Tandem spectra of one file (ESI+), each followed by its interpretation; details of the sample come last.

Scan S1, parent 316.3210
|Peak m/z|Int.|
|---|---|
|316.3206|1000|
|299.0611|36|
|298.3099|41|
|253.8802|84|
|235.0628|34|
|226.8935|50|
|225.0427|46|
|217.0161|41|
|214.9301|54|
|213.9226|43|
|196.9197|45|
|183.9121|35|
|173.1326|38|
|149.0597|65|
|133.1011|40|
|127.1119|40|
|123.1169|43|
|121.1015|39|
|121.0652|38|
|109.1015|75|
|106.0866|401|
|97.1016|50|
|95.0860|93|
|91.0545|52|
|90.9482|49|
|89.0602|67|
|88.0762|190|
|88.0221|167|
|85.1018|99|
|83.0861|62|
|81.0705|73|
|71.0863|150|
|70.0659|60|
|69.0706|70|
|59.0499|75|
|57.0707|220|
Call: By mass alone: 109.1015 C8H13+, 106.0866 C4H12NO2+, 97.1016 C7H13+, 95.0860 C7H11+, 91.0545 C7H7+, 89.0602 C4H9O2+, 88.0762 C4H10NO+, 85.1018 C6H13+, 83.0861 C6H11+, 81.0705 C6H9+, 71.0863 C5H11+, 70.0659 C4H8N+, 69.0706 C5H9+, 59.0499 C3H7O+, 57.0707 C4H9+. Often a marker: 89.0602 (polyethylene glycol unit); isomers are possible. Formula: undetermined. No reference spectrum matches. Eluted at 25.8 min.

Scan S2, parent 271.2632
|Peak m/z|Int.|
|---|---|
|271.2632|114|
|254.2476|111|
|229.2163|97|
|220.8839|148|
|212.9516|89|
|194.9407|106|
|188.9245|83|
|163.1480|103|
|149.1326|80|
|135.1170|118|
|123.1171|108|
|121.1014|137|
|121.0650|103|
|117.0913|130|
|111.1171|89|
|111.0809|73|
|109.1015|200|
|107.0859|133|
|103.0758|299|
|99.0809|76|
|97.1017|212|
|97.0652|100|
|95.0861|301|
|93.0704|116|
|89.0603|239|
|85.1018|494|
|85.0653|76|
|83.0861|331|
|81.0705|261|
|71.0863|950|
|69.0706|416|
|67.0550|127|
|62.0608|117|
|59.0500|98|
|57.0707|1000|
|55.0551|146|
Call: By mass alone: 117.0913 C6H13O2+, 111.1171 C8H15+, 103.0758 C5H11O2+, 99.0809 C6H11O+, 97.1017 C7H13+, 89.0603 C4H9O2+, 85.1018 C6H13+, 85.0653 C5H9O+, 83.0861 C6H11+, 71.0863 C5H11+, 69.0706 C5H9+, 67.0550 C5H7+, 62.0608 C2H8NO+, 59.0500 C3H7O+. Often a marker: 89.0603 (polyethylene glycol unit); isomers are possible. Formula: undetermined. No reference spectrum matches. Eluted at 25.8 min.

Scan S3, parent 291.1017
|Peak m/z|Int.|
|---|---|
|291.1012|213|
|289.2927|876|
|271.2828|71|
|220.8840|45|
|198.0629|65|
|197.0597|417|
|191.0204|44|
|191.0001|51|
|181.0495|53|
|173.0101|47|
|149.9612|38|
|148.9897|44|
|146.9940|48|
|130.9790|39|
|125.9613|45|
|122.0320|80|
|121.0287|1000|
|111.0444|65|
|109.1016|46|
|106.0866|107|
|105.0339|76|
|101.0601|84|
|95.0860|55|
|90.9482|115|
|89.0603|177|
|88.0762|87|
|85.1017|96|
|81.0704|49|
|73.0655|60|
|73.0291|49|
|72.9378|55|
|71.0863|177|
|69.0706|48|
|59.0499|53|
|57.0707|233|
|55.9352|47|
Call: By mass alone: 111.0444 C6H7O2+, 106.0866 C4H12NO2+, 101.0601 C5H9O2+, 95.0860 C7H11+, 89.0603 C4H9O2+, 88.0762 C4H10NO+, 85.1017 C6H13+, 73.0655 C4H9O+, 71.0863 C5H11+, 59.0499 C3H7O+, 57.0707 C4H9+. Often a marker: 89.0603 (polyethylene glycol unit); isomers are possible. Formula: undetermined. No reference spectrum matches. Eluted at 25.8 min.

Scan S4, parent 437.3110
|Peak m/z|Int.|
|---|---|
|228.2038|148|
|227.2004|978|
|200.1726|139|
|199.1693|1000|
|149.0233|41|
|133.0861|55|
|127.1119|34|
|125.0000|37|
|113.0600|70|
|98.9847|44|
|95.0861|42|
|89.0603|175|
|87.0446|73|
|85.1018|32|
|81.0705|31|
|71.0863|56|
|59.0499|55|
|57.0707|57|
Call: By mass alone: 113.0600 C6H9O2+, 89.0603 C4H9O2+, 87.0446 C4H7O2+, 71.0863 C5H11+, 59.0499 C3H7O+, 57.0707 C4H9+. Often a marker: 89.0603 (polyethylene glycol unit); isomers are possible. Formula: undetermined. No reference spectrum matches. Eluted at 25.8 min.

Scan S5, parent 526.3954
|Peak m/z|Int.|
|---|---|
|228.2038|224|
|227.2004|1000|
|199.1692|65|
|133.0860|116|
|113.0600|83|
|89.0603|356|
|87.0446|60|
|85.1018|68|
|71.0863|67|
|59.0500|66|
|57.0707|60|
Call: By mass alone: 113.0600 C6H9O2+, 89.0603 C4H9O2+, 87.0446 C4H7O2+, 85.1018 C6H13+, 71.0863 C5H11+, 59.0500 C3H7O+, 57.0707 C4H9+. Often a marker: 89.0603 (polyethylene glycol unit); isomers are possible. Formula: undetermined. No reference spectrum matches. Eluted at 25.9 min.

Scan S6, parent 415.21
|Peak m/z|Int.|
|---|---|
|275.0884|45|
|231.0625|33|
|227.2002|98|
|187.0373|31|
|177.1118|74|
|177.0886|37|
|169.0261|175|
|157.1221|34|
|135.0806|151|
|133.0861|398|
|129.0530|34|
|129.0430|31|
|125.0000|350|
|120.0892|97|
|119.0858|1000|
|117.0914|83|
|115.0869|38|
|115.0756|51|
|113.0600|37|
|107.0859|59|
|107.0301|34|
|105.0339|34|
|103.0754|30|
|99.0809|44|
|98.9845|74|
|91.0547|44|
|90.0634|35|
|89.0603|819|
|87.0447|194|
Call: By mass alone: 119.0858 C9H11+, 117.0914 C6H13O2+, 115.0756 C6H11O2+, 107.0859 C8H11+, 89.0603 C4H9O2+, 87.0447 C4H7O2+. Often a marker: 89.0603 (polyethylene glycol unit); isomers are possible. Formula: undetermined. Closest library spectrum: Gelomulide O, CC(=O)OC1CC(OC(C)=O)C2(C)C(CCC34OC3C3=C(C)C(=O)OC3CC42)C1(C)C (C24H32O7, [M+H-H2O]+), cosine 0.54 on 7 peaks; too weak to name it. Eluted at 25.8 min.

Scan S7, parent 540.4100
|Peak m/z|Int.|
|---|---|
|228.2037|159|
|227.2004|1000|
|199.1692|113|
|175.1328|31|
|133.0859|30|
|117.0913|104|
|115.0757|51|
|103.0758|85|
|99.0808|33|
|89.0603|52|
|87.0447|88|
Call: By mass alone: 117.0913 C6H13O2+, 115.0757 C6H11O2+, 103.0758 C5H11O2+, 89.0603 C4H9O2+, 87.0447 C4H7O2+. Formula: undetermined. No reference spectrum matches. Eluted at 25.8 min.

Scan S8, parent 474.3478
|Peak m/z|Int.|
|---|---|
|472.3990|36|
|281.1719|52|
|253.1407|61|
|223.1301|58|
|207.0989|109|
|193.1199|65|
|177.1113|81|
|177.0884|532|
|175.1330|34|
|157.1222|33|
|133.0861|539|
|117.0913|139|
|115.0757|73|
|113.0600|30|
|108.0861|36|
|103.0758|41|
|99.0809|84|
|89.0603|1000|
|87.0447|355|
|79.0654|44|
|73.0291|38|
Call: By mass alone: 117.0913 C6H13O2+, 115.0757 C6H11O2+, 99.0809 C6H11O+, 89.0603 C4H9O2+, 87.0447 C4H7O2+. Often a marker: 89.0603 (polyethylene glycol unit); isomers are possible. Formula: undetermined. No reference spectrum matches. Eluted at 25.9 min.

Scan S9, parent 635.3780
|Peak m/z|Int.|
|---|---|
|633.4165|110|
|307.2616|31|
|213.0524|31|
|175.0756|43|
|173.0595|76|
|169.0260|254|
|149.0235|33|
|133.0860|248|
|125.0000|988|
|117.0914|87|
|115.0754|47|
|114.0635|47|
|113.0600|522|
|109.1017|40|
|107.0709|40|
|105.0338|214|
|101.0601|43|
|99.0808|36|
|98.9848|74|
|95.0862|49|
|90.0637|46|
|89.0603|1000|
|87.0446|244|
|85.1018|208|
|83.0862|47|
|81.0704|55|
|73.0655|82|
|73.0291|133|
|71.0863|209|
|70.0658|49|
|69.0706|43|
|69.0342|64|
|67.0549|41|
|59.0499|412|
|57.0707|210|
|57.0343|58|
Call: By mass alone: 117.0914 C6H13O2+, 113.0600 C6H9O2+, 89.0603 C4H9O2+, 87.0446 C4H7O2+, 85.1018 C6H13+, 81.0704 C6H9+, 73.0655 C4H9O+, 73.0291 C3H5O2+, 71.0863 C5H11+, 69.0342 C4H5O+, 59.0499 C3H7O+, 57.0343 C3H5O+. Often a marker: 89.0603 (polyethylene glycol unit); isomers are possible. Formula: undetermined. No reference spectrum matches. Eluted at 25.9 min.

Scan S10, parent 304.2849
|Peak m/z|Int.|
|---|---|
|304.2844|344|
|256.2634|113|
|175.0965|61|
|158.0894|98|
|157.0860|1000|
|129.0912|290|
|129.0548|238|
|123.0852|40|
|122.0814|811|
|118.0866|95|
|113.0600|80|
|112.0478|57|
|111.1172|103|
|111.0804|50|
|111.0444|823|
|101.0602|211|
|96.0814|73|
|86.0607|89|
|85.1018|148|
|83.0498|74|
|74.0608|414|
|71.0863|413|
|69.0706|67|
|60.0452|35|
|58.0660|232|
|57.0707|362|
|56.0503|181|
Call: By mass alone: 122.0814 C4H12NO3+, 118.0866 C5H12NO2+, 101.0602 C5H9O2+, 96.0814 C6H10N+, 86.0607 C4H8NO+, 85.1018 C6H13+, 83.0498 C5H7O+, 74.0608 C3H8NO+, 71.0863 C5H11+, 69.0706 C5H9+, 58.0660 C3H8N+. Formula: undetermined. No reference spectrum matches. Eluted at 25.9 min.

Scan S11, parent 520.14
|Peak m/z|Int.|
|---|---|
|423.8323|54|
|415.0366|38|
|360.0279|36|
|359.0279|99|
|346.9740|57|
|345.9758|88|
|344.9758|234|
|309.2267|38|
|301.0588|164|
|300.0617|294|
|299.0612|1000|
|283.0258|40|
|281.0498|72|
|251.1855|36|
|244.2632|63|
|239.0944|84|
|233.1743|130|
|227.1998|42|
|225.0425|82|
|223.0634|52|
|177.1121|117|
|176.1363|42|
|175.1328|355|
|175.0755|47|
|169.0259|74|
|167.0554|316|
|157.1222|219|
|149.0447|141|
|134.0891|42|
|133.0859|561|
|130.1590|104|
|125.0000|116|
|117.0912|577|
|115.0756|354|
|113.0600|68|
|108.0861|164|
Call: Likely siloxane background ion. Estimated probability 0.95. Eluted at 25.8 min.

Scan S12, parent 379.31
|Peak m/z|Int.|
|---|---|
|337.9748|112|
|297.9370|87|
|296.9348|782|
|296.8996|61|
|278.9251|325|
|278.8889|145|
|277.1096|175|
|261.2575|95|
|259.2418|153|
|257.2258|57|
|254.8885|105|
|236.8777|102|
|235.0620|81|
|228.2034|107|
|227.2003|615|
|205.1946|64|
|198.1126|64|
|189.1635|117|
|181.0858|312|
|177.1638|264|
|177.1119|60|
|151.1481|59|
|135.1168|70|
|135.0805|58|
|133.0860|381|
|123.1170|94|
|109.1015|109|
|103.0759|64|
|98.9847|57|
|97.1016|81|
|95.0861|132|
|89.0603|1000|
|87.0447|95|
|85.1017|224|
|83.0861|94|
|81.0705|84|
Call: By mass alone: 123.1170 C9H15+, 109.1015 C8H13+, 103.0759 C5H11O2+, 97.1016 C7H13+, 95.0861 C7H11+, 89.0603 C4H9O2+, 87.0447 C4H7O2+, 85.1017 C6H13+, 83.0861 C6H11+, 81.0705 C6H9+. Often a marker: 89.0603 (polyethylene glycol unit); isomers are possible. Formula: undetermined. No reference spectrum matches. Eluted at 25.9 min.

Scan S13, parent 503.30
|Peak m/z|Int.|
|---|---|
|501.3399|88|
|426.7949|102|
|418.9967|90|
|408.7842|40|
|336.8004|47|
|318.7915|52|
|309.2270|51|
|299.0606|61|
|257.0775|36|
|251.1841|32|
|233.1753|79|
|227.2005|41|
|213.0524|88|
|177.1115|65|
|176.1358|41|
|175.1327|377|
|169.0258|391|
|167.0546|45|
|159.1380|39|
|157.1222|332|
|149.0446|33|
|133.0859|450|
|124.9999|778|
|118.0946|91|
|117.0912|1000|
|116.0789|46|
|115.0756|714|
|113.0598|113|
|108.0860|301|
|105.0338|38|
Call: By mass alone: 117.0912 C6H13O2+, 115.0756 C6H11O2+, 113.0598 C6H9O2+. Formula: undetermined. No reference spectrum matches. Eluted at 25.8 min.

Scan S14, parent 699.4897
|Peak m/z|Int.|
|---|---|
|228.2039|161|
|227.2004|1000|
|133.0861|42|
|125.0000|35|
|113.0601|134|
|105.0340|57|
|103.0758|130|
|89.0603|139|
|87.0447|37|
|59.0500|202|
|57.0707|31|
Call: By mass alone: 113.0601 C6H9O2+, 103.0758 C5H11O2+, 89.0603 C4H9O2+, 59.0500 C3H7O+. Formula: undetermined. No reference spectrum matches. Eluted at 25.8 min.

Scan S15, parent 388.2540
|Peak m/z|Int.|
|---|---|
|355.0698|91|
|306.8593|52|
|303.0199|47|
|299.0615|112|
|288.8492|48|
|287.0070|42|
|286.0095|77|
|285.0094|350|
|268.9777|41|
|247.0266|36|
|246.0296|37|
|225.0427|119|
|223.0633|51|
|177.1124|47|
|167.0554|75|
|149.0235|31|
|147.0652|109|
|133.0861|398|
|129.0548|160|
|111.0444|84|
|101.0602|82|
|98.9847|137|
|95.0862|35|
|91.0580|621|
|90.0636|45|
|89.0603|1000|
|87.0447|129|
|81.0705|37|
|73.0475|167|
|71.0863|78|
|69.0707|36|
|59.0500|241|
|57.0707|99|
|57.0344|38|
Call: By mass alone: 129.0548 C6H9O3+, 111.0444 C6H7O2+, 101.0602 C5H9O2+, 89.0603 C4H9O2+, 87.0447 C4H7O2+, 71.0863 C5H11+, 59.0500 C3H7O+. Often a marker: 89.0603 (polyethylene glycol unit); isomers are possible. Formula: undetermined. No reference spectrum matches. Eluted at 25.9 min.

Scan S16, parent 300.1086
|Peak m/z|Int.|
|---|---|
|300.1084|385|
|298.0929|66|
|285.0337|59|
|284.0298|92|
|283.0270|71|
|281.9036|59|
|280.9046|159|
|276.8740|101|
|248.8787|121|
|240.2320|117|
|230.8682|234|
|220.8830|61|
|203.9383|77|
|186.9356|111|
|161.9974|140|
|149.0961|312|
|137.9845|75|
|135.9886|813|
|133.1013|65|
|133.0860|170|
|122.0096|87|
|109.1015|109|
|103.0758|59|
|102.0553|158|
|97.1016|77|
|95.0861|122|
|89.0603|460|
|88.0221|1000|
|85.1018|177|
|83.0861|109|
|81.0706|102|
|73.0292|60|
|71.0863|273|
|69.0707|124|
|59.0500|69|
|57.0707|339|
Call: By mass alone: 109.1015 C8H13+, 103.0758 C5H11O2+, 102.0553 C4H8NO2+, 97.1016 C7H13+, 95.0861 C7H11+, 89.0603 C4H9O2+, 85.1018 C6H13+, 83.0861 C6H11+, 81.0706 C6H9+, 73.0292 C3H5O2+, 71.0863 C5H11+, 69.0707 C5H9+, 57.0707 C4H9+. Often a marker: 89.0603 (polyethylene glycol unit); isomers are possible. Formula: undetermined. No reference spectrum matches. Eluted at 25.8 min.

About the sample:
Species: Theonella swinhoei
Instrument: Q Exactive
Sample: material: whole sponge; strain: yellow chemotype
Study: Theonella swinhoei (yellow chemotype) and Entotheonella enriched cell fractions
